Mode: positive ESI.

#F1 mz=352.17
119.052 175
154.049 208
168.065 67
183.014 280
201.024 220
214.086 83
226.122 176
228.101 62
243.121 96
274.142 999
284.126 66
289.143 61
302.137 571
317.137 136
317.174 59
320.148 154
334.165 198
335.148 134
Small ions: 168.065 C8H10NO3+, 154.049 C7H8NO3+. No formula scored well. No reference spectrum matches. tR 5.0 min.

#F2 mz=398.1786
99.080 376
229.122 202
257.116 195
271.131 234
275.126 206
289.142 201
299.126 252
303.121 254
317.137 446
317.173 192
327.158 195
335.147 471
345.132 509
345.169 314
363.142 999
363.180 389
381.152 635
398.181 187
Small ions: 99.080 C6H11O+. No formula scored well. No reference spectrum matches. tR 5.0 min.

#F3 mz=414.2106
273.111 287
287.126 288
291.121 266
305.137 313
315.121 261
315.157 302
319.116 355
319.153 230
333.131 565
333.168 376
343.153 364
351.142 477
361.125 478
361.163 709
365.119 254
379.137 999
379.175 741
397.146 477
No formula scored well. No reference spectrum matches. tR 5.0 min.

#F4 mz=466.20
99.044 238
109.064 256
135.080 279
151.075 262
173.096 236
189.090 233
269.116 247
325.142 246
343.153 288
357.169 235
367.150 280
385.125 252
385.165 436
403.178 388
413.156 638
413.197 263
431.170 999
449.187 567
Probably not a sample metabolite as such: calcium adduct ion, CaC18H38N2O7S+. tR 5.0 min.

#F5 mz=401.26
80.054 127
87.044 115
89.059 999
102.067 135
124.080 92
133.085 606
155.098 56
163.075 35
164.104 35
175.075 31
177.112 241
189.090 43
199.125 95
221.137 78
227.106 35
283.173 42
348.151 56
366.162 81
Small ions: 133.085 C6H13O3+, 89.059 C4H9O2+, 87.044 C4H7O2+. Commonly read as 133.085 (polyethylene glycol unit), 89.059 (polyethylene glycol unit), though other structures fit. No formula scored well. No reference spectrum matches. tR 5.1 min.

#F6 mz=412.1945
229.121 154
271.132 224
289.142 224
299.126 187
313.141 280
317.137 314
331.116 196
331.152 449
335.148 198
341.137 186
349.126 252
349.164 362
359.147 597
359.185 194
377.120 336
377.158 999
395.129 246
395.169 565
No formula scored well. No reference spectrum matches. tR 5.1 min.

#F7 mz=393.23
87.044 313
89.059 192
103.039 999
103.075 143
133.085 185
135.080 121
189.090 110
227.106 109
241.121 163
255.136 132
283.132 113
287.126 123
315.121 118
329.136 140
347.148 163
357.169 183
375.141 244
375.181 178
Small ions: 135.080 C9H11O+, 133.085 C6H13O3+, 103.075 C5H11O2+, 103.039 C4H7O3+, 89.059 C4H9O2+, 87.044 C4H7O2+. Commonly read as 133.085 (polyethylene glycol unit), 89.059 (polyethylene glycol unit), though other structures fit. No formula scored well. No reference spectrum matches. tR 5.1 min.

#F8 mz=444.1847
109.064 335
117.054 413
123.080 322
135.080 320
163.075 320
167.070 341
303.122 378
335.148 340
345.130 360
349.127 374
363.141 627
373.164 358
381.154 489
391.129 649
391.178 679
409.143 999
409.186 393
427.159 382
Small ions: 167.070 C9H11O3+, 135.080 C9H11O+, 123.080 C8H11O+, 117.054 C5H9O3+, 109.064 C7H9O+. No formula scored well. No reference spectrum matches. tR 5.2 min.

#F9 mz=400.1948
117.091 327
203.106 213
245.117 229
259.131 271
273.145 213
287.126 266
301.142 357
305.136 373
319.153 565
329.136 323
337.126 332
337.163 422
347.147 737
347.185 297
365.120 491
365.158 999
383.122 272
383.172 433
Small ions: 117.091 C6H13O2+. No formula scored well. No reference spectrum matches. tR 5.2 min.

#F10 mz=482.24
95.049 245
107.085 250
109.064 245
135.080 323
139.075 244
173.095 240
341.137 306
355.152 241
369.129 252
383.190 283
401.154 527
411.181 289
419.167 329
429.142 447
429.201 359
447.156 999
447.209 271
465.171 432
Small ions: 139.075 C8H11O2+, 135.080 C9H11O+, 109.064 C7H9O+, 107.085 C8H11+, 95.049 C6H7O+. No formula scored well. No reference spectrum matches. tR 5.3 min.

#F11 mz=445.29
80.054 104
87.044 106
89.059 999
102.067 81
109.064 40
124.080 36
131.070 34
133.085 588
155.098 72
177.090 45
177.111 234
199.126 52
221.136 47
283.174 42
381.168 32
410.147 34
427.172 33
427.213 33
Small ions: 133.085 C6H13O3+, 89.059 C4H9O2+, 87.044 C4H7O2+. Commonly read as 133.085 (polyethylene glycol unit), 89.059 (polyethylene glycol unit), though other structures fit. No formula scored well. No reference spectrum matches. tR 5.3 min.

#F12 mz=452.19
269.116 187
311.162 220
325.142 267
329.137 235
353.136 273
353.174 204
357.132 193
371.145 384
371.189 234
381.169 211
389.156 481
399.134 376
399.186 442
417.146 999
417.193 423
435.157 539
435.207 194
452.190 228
No formula scored well. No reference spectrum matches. tR 5.3 min.

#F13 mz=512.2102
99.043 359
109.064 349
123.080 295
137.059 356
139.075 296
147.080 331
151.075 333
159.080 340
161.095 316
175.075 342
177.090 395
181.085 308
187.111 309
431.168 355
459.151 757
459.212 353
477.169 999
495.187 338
Small ions: 151.075 C9H11O2+, 123.080 C8H11O+, 109.064 C7H9O+, 99.043 C5H7O2+. No formula scored well. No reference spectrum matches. tR 5.3 min.

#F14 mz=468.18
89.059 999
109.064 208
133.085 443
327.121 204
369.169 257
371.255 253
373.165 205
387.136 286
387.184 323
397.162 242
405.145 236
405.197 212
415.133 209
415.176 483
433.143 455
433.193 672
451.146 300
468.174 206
Probably not a sample metabolite as such: calcium adduct ion, CaC17H36N2O8S+. tR 5.3 min.

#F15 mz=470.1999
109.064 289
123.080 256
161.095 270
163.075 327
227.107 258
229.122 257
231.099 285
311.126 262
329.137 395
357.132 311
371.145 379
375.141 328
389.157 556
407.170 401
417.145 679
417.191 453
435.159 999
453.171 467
Small ions: 123.080 C8H11O+, 109.064 C7H9O+. No formula scored well. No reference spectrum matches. tR 5.3 min.

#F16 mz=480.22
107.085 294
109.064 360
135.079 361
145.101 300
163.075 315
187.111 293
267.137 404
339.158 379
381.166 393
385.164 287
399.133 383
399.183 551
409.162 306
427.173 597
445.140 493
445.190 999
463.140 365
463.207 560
Small ions: 145.101 C11H13+, 135.079 C9H11O+, 109.064 C7H9O+, 107.085 C8H11+. No formula scored well. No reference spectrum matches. tR 5.4 min.

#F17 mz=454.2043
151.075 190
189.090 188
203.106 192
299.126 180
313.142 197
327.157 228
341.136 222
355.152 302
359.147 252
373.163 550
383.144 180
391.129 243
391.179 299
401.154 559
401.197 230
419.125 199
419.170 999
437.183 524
Small ions: 151.075 C9H11O2+. No formula scored well. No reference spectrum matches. tR 5.4 min.

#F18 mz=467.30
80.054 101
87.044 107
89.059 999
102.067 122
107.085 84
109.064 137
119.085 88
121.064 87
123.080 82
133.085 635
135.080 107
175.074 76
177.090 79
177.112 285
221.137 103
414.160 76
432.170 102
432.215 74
Small ions: 135.080 C9H11O+, 133.085 C6H13O3+, 123.080 C8H11O+, 121.064 C8H9O+, 119.085 C9H11+, 109.064 C7H9O+, 107.085 C8H11+, 89.059 C4H9O2+, 87.044 C4H7O2+. Commonly read as 133.085 (polyethylene glycol unit), 89.059 (polyethylene glycol unit), though other structures fit. No formula scored well. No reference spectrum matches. tR 5.4 min.

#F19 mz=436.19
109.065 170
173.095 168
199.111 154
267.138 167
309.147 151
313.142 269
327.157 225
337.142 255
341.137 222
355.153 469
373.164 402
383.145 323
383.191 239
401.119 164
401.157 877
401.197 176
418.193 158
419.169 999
Small ions: 109.065 C7H9O+. No formula scored well. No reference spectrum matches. tR 5.4 min.

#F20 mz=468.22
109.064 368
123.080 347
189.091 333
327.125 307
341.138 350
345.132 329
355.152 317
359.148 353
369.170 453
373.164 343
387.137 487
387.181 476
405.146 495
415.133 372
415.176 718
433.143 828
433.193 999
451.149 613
Small ions: 123.080 C8H11O+, 109.064 C7H9O+. No formula scored well. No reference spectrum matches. tR 5.4 min.

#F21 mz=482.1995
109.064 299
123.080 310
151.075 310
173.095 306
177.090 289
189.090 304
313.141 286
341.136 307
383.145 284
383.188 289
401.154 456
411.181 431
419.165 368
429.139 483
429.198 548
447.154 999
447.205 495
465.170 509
Small ions: 123.080 C8H11O+, 109.064 C7H9O+. No formula scored well. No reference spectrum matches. tR 5.4 min.

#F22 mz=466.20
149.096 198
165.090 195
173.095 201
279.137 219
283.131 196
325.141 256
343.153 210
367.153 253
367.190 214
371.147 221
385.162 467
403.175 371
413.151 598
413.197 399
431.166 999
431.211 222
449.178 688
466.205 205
Probably not a sample metabolite as such: calcium adduct ion, CaC18H38N2O7S+. tR 5.4 min.

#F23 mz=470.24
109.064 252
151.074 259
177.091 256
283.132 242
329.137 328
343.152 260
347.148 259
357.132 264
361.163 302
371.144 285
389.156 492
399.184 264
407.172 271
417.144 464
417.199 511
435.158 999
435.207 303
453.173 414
Small ions: 109.064 C7H9O+. No formula scored well. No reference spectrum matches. tR 5.4 min.

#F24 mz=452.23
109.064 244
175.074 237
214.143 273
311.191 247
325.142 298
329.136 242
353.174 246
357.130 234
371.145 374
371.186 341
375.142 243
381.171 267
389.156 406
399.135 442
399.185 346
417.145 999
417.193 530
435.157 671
Small ions: 109.064 C7H9O+. No formula scored well. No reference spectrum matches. tR 5.4 min.

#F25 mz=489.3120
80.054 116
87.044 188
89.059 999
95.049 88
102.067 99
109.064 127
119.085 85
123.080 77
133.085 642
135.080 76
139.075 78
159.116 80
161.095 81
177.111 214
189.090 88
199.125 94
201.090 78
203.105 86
Small ions: 159.116 C12H15+, 135.080 C9H11O+, 133.085 C6H13O3+, 123.080 C8H11O+, 119.085 C9H11+, 109.064 C7H9O+, 95.049 C6H7O+, 89.059 C4H9O2+, 87.044 C4H7O2+. Commonly read as 133.085 (polyethylene glycol unit), 89.059 (polyethylene glycol unit), though other structures fit. No formula scored well. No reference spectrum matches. tR 5.5 min.

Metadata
Source given for the study: environmental samples
MS platform: Q Exactive
Run details: extract: solid phase extraction (PPL), methanol; method: C18 reverse phase, positive mode, Q Exactive; material: soil dissolved organic matter; setting: Amazon rain-forest soil
Dataset: Soil DOM
Tags: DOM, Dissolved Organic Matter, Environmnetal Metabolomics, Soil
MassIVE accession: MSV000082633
